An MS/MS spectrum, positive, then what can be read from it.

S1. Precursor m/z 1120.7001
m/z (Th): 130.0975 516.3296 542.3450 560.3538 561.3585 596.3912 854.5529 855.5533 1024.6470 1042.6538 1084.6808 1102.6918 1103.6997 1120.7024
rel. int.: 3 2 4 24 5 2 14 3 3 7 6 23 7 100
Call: Neutral losses: H2O to 1102.6918, 2 H2O to 1084.6808, C6H6 to 1042.6538. RT 385 s.

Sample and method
Source: Streptomyces sp.
Instrument: Q Exactive
Preparation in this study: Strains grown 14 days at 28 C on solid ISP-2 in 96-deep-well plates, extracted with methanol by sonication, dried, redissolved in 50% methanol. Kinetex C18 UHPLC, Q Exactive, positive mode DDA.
Sample: material: culture extract; method: C18 reversed phase, positive mode DDA, Q Exactive; medium: ISP-2 agar; time: 14 days; extract: methanol
Project: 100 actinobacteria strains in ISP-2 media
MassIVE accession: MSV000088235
